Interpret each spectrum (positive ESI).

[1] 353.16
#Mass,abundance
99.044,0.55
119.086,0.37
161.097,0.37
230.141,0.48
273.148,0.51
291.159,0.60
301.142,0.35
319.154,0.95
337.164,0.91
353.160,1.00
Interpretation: Low-mass fragments fit 119.086 C9H11+. Observed at 6.8 min.

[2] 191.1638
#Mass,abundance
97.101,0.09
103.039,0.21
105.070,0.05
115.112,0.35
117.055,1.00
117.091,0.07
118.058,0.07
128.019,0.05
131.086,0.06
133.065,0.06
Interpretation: Unknown. Observed at 6.8 min.

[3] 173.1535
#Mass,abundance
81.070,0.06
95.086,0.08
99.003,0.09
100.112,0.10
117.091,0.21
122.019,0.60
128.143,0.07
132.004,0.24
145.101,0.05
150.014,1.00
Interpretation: Low-mass fragments fit 128.143 C8H18N+, 100.112 C6H14N+. Observed at 6.8 min.

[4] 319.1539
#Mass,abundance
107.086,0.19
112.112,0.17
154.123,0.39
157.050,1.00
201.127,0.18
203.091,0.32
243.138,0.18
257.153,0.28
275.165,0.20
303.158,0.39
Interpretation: Low-mass fragments fit 112.112 C7H14N+, 107.086 C8H11+. Observed at 6.9 min.

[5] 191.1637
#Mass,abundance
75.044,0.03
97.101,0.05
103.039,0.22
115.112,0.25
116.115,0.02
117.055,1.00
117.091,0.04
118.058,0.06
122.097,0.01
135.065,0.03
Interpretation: Unknown. Observed at 6.9 min.

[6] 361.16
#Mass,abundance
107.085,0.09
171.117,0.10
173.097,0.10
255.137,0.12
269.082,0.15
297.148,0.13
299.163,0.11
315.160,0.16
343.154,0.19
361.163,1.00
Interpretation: Likely calcium adduct ion: CaC15H31NO4S+. (p = 0.56). Observed at 6.9 min.

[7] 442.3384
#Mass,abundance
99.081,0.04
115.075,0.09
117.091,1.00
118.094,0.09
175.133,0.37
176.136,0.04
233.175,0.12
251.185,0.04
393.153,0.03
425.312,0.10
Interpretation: Unknown. Observed at 7.0 min.

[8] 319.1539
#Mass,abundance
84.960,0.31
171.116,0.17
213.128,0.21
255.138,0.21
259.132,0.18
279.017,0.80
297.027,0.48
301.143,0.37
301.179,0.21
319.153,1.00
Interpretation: No annotation. Observed at 7.0 min.

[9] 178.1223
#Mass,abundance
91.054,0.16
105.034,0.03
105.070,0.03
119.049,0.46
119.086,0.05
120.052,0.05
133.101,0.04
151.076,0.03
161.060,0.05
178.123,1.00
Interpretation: Low-mass fragments fit 133.101 C10H13+, 119.086 C9H11+, 105.070 C8H9+, 91.054 C7H7+. Possible markers: 91.054 (benzyl or tropylium). Observed at 7.0 min.

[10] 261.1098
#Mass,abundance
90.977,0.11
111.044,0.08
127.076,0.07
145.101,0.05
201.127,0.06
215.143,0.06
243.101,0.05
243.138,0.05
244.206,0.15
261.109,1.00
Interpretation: Low-mass fragments fit 145.101 C11H13+. Observed at 7.0 min.

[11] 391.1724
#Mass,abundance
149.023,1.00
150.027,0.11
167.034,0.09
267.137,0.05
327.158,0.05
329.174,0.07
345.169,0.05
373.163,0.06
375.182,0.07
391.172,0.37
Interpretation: Not annotated. Observed at 7.1 min.

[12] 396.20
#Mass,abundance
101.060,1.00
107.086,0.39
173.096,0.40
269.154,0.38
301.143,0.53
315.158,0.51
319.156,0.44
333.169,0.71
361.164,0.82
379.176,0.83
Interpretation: Low-mass fragments fit 107.086 C8H11+. Observed at 7.1 min.

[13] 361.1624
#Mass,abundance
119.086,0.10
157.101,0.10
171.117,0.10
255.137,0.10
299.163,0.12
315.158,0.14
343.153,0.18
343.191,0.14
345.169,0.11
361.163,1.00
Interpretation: Low-mass fragments fit 157.101 C12H13+, 119.086 C9H11+. Observed at 7.1 min.

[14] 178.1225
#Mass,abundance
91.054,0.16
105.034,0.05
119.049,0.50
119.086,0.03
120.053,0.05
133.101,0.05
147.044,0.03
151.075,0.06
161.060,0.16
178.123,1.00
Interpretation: Low-mass fragments fit 133.101 C10H13+, 119.086 C9H11+, 91.054 C7H7+. Possible markers: 91.054 (benzyl or tropylium). Observed at 7.1 min.

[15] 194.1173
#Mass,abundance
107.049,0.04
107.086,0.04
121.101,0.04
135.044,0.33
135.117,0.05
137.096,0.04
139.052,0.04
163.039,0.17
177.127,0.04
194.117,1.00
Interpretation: Low-mass fragments fit 135.117 C10H15+, 121.101 C9H13+, 107.086 C8H11+. Observed at 7.1 min.

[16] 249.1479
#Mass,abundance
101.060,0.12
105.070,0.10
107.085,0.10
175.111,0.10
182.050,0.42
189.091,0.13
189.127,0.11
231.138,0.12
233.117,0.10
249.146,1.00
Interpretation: Low-mass fragments fit 107.085 C8H11+, 105.070 C8H9+. Observed at 7.2 min.

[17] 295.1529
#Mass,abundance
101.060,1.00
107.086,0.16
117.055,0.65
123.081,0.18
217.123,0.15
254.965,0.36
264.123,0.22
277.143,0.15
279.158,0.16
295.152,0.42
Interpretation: Low-mass fragments fit 117.055 C5H9O3+, 107.086 C8H11+. Observed at 7.2 min.

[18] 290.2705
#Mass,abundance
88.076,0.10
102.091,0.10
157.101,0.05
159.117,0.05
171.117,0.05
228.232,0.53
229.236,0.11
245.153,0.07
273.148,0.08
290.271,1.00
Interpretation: Low-mass fragments fit 88.076 C4H10NO+. Observed at 7.2 min.

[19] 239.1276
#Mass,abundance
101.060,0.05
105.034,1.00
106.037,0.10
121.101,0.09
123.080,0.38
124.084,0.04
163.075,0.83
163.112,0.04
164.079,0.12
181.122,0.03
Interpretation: Low-mass fragments fit 121.101 C9H13+. Observed at 7.2 min.

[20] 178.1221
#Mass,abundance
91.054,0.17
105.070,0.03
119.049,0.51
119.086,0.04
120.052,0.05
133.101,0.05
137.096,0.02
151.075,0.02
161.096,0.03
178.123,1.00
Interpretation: Low-mass fragments fit 133.101 C10H13+, 119.086 C9H11+, 91.054 C7H7+. Possible markers: 91.054 (benzyl or tropylium). Observed at 7.2 min.

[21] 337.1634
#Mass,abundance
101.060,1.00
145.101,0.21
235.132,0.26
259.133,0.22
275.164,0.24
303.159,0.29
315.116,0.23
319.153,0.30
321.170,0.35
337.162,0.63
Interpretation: Low-mass fragments fit 145.101 C11H13+. Observed at 7.2 min.

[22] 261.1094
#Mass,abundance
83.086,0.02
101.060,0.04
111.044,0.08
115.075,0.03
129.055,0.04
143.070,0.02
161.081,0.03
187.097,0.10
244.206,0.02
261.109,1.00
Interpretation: Low-mass fragments fit 83.086 C6H11+. Observed at 7.2 min.

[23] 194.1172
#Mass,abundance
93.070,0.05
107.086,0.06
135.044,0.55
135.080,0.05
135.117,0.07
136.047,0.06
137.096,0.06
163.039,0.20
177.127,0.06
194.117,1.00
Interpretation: Low-mass fragments fit 135.117 C10H15+, 107.086 C8H11+, 93.070 C7H9+. Observed at 7.2 min.

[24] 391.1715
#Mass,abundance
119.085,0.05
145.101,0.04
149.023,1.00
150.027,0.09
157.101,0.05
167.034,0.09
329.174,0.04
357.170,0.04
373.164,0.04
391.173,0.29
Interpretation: Low-mass fragments fit 119.085 C9H11+. Observed at 7.2 min.

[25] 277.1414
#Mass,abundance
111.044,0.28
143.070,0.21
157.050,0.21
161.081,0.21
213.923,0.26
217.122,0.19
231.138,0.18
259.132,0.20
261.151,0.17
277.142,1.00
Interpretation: No annotation. Observed at 7.2 min.

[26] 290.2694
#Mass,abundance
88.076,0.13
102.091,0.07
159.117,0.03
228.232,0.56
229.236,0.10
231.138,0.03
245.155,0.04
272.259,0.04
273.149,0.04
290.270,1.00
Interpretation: Low-mass fragments fit 88.076 C4H10NO+. Observed at 7.3 min.

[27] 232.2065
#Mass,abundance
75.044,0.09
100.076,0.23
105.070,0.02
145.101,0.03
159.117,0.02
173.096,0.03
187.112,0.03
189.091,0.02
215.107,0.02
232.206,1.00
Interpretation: Low-mass fragments fit 159.117 C12H15+, 145.101 C11H13+, 105.070 C8H9+. Observed at 7.3 min.

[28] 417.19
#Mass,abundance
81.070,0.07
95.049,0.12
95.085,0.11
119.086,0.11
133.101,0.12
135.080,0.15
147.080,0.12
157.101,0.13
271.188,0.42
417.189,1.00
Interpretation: Low-mass fragments fit 157.101 C12H13+, 133.101 C10H13+, 119.086 C9H11+, 95.085 C7H11+, 81.070 C6H9+. Observed at 7.3 min.

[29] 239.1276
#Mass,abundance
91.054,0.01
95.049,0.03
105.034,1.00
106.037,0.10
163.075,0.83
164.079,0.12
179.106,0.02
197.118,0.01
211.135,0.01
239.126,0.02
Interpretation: Not annotated. Observed at 7.3 min.

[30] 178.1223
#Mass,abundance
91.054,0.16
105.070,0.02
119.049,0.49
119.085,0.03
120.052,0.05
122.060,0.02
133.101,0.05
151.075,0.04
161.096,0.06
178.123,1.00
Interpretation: Low-mass fragments fit 133.101 C10H13+, 119.085 C9H11+, 91.054 C7H7+. Possible markers: 91.054 (benzyl or tropylium). Observed at 7.3 min.

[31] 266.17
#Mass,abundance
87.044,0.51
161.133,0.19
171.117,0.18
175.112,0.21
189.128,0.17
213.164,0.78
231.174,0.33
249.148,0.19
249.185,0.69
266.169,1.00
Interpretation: Low-mass fragments fit 161.133 C12H17+, 87.044 C4H7O2+. Observed at 7.3 min.

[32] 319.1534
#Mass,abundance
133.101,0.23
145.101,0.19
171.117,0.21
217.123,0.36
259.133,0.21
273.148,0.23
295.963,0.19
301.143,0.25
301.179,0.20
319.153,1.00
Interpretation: Low-mass fragments fit 171.117 C13H15+, 145.101 C11H13+, 133.101 C10H13+. Observed at 7.3 min.

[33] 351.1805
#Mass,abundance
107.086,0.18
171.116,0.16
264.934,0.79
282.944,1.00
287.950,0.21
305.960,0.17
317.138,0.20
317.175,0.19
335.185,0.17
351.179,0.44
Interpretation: Low-mass fragments fit 107.086 C8H11+. Observed at 7.3 min.

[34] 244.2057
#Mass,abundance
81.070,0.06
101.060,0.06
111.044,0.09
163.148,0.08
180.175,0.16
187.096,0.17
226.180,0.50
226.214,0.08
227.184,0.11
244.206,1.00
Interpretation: Low-mass fragments fit 163.148 C12H19+, 81.070 C6H9+. Observed at 7.4 min.

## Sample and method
Source given for the study: environmental samples
Mass spectrometer: Q Exactive
Preparation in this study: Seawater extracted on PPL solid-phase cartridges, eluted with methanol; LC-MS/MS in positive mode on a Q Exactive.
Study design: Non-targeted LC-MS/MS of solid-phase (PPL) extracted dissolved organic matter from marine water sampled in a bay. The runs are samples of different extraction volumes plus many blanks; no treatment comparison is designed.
Method: positive mode
Extract: PPL solid-phase extraction
Material: seawater dissolved organic matter
Title: Marine DOM Hawaii K-Bay Survey
MassIVE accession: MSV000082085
